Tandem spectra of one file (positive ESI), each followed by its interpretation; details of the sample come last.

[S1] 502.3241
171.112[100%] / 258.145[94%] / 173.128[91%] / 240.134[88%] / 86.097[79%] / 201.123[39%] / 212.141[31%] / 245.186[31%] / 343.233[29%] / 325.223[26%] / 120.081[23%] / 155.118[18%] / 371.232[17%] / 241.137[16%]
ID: Best ion formula, uncertain: C23H44N5O7+. Estimated probability 0.65. It comes off at 221 s.
Peak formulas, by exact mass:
  86.097 C5H12N+
  120.081 C8H10N+
  155.118 C8H15N2O+
  171.112 C8H15N2O2+
  173.128 C8H17N2O2+
  201.123 C9H17N2O3+
  240.134 C11H18N3O3+
  245.186 C12H25N2O3+
  258.145 C11H20N3O4+
  343.233 C16H31N4O4+
  371.232 C22H31N2O3+

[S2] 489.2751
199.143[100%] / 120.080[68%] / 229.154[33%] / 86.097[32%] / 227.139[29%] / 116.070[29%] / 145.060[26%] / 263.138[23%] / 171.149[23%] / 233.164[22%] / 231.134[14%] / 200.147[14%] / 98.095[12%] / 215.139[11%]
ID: Best ion formula, uncertain: C25H37N4O6+. Estimated probability 0.64. It comes off at 211 s.
Peak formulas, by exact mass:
  86.097 C5H12N+
  98.095 C6H12N+
  116.070 C5H10NO2+
  120.080 C8H10N+
  145.060 C5H9N2O3+
  171.149 C9H19N2O+
  199.143 C10H19N2O2+
  215.139 C10H19N2O3+
  227.139 C11H19N2O3+
  229.154 C11H21N2O3+
  231.134 C10H19N2O4+
  233.164 C14H21N2O+
  263.138 C14H19N2O3+

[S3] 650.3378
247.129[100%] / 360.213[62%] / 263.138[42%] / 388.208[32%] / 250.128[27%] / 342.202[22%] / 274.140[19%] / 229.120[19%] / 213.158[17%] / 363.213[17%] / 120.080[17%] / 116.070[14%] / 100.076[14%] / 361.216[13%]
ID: C31H48N5O10+; most likely C31H47N5O10 as [M+H]+. No structure assigned. Estimated probability 0.80. It comes off at 224 s.
Peak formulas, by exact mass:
  100.076 C5H10NO+
  116.070 C5H10NO2+
  120.080 C8H10N+
  229.120 C13H15N3O+•
  247.129 C10H19N2O5+
  263.138 C14H19N2O3+
  274.140 C11H20N3O5+
  342.202 C16H28N3O5+
  360.213 C16H30N3O6+
  388.208 C17H30N3O7+

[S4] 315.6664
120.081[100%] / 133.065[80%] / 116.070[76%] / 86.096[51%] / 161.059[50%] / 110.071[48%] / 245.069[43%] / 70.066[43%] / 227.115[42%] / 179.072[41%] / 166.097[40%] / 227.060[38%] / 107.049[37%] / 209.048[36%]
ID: Low-mass fragments fit 86.096 C5H12N+, 70.066 C4H8N+. Possible markers: 86.096 (leucine or isoleucine immonium), 70.066 (proline immonium). It comes off at 221 s.

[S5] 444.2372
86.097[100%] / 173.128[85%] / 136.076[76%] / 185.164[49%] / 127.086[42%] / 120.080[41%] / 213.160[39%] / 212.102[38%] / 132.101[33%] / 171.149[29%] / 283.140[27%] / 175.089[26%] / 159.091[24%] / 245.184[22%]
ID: Best ion formula, uncertain: C25H34NO6+. This spectrum alone may not be enough to confirm it. It comes off at 226 s.

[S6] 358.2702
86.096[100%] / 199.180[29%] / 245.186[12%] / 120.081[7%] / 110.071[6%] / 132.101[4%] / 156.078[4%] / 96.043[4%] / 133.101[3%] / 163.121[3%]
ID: C18H36N3O4+; most likely C18H35N3O4 as [M+H]+. No structure assigned. Estimated probability 0.93. It comes off at 217 s.
Peak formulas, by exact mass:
  86.096 C5H12N+
  110.071 C5H8N3+
  120.081 C8H10N+
  132.101 C6H14NO2+
  199.180 C11H23N2O+
  245.186 C12H25N2O3+
Chance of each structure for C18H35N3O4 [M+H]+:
  Leu-leu-leu, CC(C)CC(N)C(=O)NC(CC(C)C)C(=O)NC(CC(C)C)C(=O)O 15%
  Ile-Ile-Ile, CCC(C)C(N)C(=O)NC(C(=O)NC(C(=O)O)C(C)CC)C(C)CC 4%
  other 81%

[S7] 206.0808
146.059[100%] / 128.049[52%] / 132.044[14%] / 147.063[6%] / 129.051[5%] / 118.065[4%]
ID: Tentatively Methyl oxindole-3-acetate, COC(=O)CC1C(=O)Nc2ccccc21 (C11H11NO3, [M+H]+). Class: Indoles and derivatives. Estimated probability 0.70. It comes off at 218 s.
Peak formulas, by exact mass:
  118.065 C8H8N+ (C3H4O3 lost)
  128.049 C9H6N+ (C2H6O3 lost)
  132.044 C8H6NO+ (C3H6O2 lost)
  146.059 C9H8NO+ (C2H4O2 lost)
Chance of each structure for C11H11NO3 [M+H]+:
  Methyl oxindole-3-acetate, COC(=O)CC1C(=O)Nc2ccccc21 70%
  2-(4-oxo-2,3-dihydro-1H-quinolin-2-yl)acetic acid, O=C(O)CC1CC(=O)c2ccccc2N1 4%
  other 26%

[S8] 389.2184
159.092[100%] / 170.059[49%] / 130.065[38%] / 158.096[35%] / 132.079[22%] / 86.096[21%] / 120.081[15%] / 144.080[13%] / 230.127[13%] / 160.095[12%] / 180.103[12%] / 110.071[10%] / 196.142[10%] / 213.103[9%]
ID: [M+H]+ of C20H28N4O4; a weak lead is CC(C)CC(NC(=O)C(C)NC(=O)C(N)Cc1c[nH]c2ccccc12)C(=O)O or something close to it. Estimated probability 0.52. It comes off at 221 s.
Peak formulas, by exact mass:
  86.096 C5H12N+
  110.071 C5H8N3+
  120.081 C8H10N+
  130.065 C9H8N+
  144.080 C10H10N+
  158.096 C11H12N+
  159.092 C10H11N2+
  170.059 C11H8NO+
  180.103 C10H14NO2+
  213.103 C13H13N2O+
  230.127 C13H16N3O+
Chance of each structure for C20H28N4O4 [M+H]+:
  CC(C)CC(NC(=O)C(C)NC(=O)C(N)Cc1c[nH]c2ccccc12)C(=O)O 14%
  CCC(C)C(NC(=O)C(C)NC(=O)C(N)Cc1c[nH]c2ccccc12)C(=O)O 8%
  other 78%

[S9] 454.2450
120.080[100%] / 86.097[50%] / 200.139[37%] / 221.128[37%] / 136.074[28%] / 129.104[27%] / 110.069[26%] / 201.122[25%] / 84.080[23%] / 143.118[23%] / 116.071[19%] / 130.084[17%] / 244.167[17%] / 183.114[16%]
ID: Low-mass fragments fit 120.080 C8H10N+, 116.071 C5H10NO2+, 86.097 C5H12N+, 84.080 C5H10N+. Possible markers: 120.080 (phenylalanine immonium), 86.097 (leucine or isoleucine immonium), 84.080 (lysine or pipecolate immonium). It comes off at 215 s.

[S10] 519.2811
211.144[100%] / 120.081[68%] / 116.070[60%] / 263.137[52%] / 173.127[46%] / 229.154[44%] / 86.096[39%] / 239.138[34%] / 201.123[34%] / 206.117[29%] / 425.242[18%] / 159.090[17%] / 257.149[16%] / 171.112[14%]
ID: C26H39N4O7+; most likely C26H38N4O7 as [M+H]+. No structure assigned. Class: Carboxylic acids and derivatives. Estimated probability 0.88. It comes off at 211 s.
Peak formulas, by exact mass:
  86.096 C5H12N+
  116.070 C5H10NO2+
  120.081 C8H10N+
  159.090 C10H11N2+
  171.112 C8H15N2O2+
  201.123 C9H17N2O3+
  206.117 C12H16NO2+
  211.144 C11H19N2O2+
  229.154 C11H21N2O3+
  239.138 C12H19N2O3+
  257.149 C12H21N2O4+
  263.137 C14H19N2O3+

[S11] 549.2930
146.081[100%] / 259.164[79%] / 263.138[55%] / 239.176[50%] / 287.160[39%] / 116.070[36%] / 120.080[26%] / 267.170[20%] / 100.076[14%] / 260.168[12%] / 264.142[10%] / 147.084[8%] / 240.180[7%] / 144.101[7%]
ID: Best ion formula, uncertain: C27H41N4O8+. Estimated probability 0.63. It comes off at 219 s.
Peak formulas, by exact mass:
  100.076 C5H10NO+
  116.070 C5H10NO2+
  120.080 C8H10N+
  144.101 C7H14NO2+
  146.081 C6H12NO3+
  239.176 C13H23N2O2+
  259.164 C12H23N2O4+
  263.138 C14H19N2O3+
  267.170 C14H23N2O3+
  287.160 C13H23N2O5+

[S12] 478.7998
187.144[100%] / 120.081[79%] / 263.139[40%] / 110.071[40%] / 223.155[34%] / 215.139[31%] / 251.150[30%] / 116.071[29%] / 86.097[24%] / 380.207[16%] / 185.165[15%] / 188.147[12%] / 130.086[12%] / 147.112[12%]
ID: Low-mass fragments fit 120.081 C8H10N+, 116.071 C5H10NO2+, 86.097 C5H12N+. Possible markers: 120.081 (phenylalanine immonium), 86.097 (leucine or isoleucine immonium). It comes off at 222 s.

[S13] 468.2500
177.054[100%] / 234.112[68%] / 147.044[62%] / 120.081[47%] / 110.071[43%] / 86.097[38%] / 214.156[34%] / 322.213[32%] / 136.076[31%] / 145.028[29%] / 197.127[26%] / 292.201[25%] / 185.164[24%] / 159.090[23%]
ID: Best ion formula, uncertain: C26H34N3O5+. Estimated probability 0.59. It comes off at 215 s.
Peak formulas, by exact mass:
  86.097 C5H12N+
  110.071 C5H8N3+
  120.081 C8H10N+
  136.076 C8H10NO+
  145.028 C9H5O2+
  147.044 C9H7O2+
  177.054 C10H9O3+
  185.164 C10H21N2O+
  197.127 C10H17N2O2+
  214.156 C10H20N3O2+
  234.112 C13H16NO3+
  292.201 C16H26N3O2+
  322.213 C17H28N3O3+
Chance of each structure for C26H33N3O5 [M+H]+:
  COc1cc(C=CC(=O)NCCCNCCCCNC(=O)C=Cc2ccc(O)cc2)ccc1O 10%
  COc1cc(C=CC(=O)N(CCCN)CCCCNC(=O)C=Cc2ccc(O)cc2)ccc1O 6%
  COc1cc(C=CC(=O)N(CCCCN)CCCNC(=O)C=Cc2ccc(O)cc2)ccc1O 4%
  COc1cc(C=CC(=O)NCCCN(CCCCN)C(=O)C=Cc2ccc(O)cc2)ccc1O 3%
  COc1cc(C=CC(=O)NCCCCNCCCNC(=O)C=Cc2ccc(O)cc2)ccc1O 3%
  other 74%

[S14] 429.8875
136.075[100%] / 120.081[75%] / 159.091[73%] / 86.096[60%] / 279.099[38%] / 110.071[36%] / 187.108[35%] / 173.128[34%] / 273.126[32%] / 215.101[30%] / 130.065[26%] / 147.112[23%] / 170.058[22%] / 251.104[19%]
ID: Low-mass fragments fit 159.091 C10H11N2+, 147.112 C6H15N2O2+, 130.065 C9H8N+, 120.081 C8H10N+, 86.096 C5H12N+. Possible markers: 159.091 (tryptophan immonium), 130.065 (indole methylene), 120.081 (phenylalanine immonium). It comes off at 216 s.

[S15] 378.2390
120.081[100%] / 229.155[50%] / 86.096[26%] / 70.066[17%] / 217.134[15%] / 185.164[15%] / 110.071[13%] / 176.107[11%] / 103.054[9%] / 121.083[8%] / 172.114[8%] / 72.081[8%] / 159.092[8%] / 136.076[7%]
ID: [M+H]+ of C20H31N3O4; a weak lead is Phe-Leu-Val, CC(C)CC(NC(=O)C(N)Cc1ccccc1)C(=O)NC(C(=O)O)C(C)C or something close to it. Estimated probability 0.52. It comes off at 213 s.
Peak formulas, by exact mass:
  70.066 C4H8N+
  72.081 C4H10N+
  86.096 C5H12N+
  103.054 C8H7+
  110.071 C5H8N3+
  120.081 C8H10N+
  136.076 C8H10NO+
  159.092 C10H11N2+
  176.107 C11H14NO+
  185.164 C10H21N2O+
  217.134 C13H17N2O+
  229.155 C11H21N2O3+

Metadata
Sample origin: Mus musculus
MS platform: maXis
Preparation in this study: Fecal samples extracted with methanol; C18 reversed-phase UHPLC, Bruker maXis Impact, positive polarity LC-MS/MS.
This injection: material: feces; extract: methanol; method: C18 RP-UHPLC, positive mode, maXis Impact
Title: SEED Mouse Fecal
Keywords: mouse, fecal, SEED
MassIVE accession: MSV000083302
